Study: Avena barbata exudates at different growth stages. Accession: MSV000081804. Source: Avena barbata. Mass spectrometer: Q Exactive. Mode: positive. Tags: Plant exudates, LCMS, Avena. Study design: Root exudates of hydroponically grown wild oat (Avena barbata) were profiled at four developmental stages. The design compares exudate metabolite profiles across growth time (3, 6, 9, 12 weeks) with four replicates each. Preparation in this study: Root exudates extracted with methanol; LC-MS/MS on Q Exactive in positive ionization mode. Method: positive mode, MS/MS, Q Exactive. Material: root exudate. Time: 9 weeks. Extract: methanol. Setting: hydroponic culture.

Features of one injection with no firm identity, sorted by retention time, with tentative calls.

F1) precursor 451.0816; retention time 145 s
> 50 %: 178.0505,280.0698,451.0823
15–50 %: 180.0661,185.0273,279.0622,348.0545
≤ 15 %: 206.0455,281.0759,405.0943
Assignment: Reads as calcium adduct ion (CaC15H25NO10S+). Confidence 0.66.

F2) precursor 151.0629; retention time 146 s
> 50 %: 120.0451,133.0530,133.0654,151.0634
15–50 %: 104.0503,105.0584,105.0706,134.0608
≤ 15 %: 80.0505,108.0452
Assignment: Small ions: 108.0452 C6H6NO+, 105.0706 C8H9+, 104.0503 C7H6N+, 80.0505 C5H6N+. No confident formula. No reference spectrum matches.

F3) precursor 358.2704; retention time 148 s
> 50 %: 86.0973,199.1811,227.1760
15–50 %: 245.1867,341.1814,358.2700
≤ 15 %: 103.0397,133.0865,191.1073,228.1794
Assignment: Small ions: 133.0865 C6H13O3+, 103.0397 C4H7O3+, 86.0973 C5H12N+. Possible markers: 86.0973 (leucine or isoleucine immonium). No confident formula. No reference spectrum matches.

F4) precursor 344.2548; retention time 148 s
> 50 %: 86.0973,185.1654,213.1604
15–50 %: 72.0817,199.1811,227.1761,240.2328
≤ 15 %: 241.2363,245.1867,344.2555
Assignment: Small ions: 86.0973 C5H12N+, 72.0817 C4H10N+. Possible markers: 86.0973 (leucine or isoleucine immonium). No confident formula. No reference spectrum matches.

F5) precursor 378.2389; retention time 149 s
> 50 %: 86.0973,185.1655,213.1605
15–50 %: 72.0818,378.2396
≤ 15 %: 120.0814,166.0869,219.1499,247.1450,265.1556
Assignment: Small ions: 120.0814 C8H10N+, 86.0973 C5H12N+, 72.0818 C4H10N+. Possible markers: 86.0973 (leucine or isoleucine immonium). No confident formula. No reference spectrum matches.

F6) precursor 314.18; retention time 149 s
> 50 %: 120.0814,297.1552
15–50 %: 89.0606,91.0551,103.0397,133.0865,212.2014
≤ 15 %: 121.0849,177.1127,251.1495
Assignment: Reads as magnesium adduct ion (MgC12H26N4O4+). Confidence 0.51.

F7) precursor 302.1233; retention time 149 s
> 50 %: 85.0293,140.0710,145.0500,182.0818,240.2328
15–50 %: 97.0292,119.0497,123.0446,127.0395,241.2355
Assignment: Small ions: 127.0395 C6H7O3+, 123.0446 C7H7O2+, 97.0292 C5H5O2+, 85.0293 C4H5O2+. No confident formula. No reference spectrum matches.

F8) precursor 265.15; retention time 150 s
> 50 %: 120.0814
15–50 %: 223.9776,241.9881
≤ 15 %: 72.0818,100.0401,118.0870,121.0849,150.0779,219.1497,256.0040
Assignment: Small ions: 120.0814 C8H10N+, 100.0401 C4H6NO2+. Possible markers: 120.0814 (phenylalanine immonium). No confident formula. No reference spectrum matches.

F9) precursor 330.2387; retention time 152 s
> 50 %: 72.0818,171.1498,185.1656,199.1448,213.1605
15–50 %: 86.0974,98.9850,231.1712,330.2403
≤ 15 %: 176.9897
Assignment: Small ions: 86.0974 C5H12N+, 72.0818 C4H10N+. Possible markers: 86.0974 (leucine or isoleucine immonium). No confident formula. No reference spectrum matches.

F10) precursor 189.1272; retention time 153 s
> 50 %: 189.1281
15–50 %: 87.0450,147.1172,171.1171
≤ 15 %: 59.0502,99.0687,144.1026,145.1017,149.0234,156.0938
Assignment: Small ions: 171.1171 C13H15+, 147.1172 C11H15+, 145.1017 C11H13+. No confident formula. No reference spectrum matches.

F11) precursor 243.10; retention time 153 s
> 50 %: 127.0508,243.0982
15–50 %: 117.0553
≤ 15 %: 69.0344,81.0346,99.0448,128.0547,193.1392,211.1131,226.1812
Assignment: Small ions: 127.0508 C5H7N2O2+, 117.0553 C5H9O3+, 99.0448 C5H7O2+. No confident formula. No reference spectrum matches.

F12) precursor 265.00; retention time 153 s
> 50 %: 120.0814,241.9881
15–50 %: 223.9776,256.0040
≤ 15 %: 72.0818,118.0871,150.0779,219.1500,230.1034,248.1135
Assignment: No confident formula. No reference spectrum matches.

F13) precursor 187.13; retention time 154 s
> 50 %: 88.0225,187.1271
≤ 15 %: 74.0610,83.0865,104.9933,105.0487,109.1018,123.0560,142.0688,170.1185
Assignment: No confident formula. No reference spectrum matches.

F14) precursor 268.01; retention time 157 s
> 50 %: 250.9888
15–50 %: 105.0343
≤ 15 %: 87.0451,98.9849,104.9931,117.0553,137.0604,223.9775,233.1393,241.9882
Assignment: Reads as inorganic or metal-containing ion. This scan alone may not settle the call. Confidence 0.78.

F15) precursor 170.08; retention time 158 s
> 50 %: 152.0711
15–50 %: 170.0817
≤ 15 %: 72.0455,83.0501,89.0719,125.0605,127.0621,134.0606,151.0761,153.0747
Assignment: Small ions: 152.0711 C8H10NO2+, 89.0719 C3H9N2O+, 72.0455 C3H6NO+. No confident formula. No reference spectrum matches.
